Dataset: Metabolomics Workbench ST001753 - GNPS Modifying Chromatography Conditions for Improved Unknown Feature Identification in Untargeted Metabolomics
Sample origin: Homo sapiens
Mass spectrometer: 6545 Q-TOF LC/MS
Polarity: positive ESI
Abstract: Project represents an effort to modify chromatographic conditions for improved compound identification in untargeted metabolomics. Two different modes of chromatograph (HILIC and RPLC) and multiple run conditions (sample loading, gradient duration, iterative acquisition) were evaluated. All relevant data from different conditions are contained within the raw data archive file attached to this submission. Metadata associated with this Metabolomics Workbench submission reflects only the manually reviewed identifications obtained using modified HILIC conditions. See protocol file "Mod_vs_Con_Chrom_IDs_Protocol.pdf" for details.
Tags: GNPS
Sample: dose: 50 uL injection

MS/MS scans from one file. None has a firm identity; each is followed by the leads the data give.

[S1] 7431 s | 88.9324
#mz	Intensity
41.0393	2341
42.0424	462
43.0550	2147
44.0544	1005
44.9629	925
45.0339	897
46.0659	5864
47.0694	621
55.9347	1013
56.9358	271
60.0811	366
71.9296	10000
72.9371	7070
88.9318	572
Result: Likely iron adduct ion: FeHO2+. Estimated probability 0.97.

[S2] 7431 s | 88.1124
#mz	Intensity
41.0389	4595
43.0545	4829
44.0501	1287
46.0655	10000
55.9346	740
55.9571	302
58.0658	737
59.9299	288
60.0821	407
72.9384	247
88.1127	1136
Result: Ion C5H14N+, likely [M+H]+ of C5H13N; structure open. Likely class: Organonitrogen compounds. Estimated probability 0.89.
Peaks:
  88.1127: C5H14N+ precursor
  58.0658: C3H8N+ loss of C2H6
  46.0655: C2H8N+ loss of C3H6
  44.0501: C2H6N+ loss of C3H8
  43.0545: C3H7+ loss of C2H7N
  41.0389: C3H5+ loss of C2H9N
Possible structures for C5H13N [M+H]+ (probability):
  N-ethylpropan-1-amine, CCCNCC: 16%
  N,N-dimethylpropan-1-amine, CCCN(C)C: 8%
  N-ethylpropan-2-amine, CCNC(C)C: 4%
  methanidyl-methyl-propan-2-ylazanium, [CH2-][NH+](C)C(C)C: 3%
  none of these: 69%

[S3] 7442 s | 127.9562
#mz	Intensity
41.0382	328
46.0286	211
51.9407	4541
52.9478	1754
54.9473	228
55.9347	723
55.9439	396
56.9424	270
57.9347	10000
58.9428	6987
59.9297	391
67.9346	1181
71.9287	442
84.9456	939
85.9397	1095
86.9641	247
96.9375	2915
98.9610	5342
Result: Reads as inorganic or metal-containing ion. Estimated probability 0.80.

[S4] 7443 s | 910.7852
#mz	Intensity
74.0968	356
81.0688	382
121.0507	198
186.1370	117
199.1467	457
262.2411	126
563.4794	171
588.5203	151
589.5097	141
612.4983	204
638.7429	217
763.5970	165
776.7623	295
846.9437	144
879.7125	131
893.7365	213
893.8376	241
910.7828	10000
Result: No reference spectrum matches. No confident formula. Low-mass fragments fit 121.0507 C5H5N4+, 74.0968 C4H12N+.

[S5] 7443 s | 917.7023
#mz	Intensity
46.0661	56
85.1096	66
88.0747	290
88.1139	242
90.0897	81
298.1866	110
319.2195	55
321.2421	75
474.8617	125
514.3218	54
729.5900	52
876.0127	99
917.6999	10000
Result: Tentative composition C57H98KO6+. Another ion of the same compound would help confirm this.

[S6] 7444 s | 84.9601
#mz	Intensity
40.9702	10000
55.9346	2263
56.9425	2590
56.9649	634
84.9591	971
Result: Reads as inorganic or metal-containing ion. Estimated probability 0.80.

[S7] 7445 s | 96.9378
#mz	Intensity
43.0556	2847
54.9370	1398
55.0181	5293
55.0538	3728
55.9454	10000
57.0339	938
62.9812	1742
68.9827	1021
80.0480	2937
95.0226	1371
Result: Reads as inorganic or metal-containing ion. This scan alone may not settle the call. Estimated probability 0.78.

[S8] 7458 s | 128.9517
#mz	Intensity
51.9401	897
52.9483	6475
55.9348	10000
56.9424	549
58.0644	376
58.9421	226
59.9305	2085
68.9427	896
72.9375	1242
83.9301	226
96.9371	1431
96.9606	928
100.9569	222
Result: Reads as inorganic or metal-containing ion. Estimated probability 0.80.
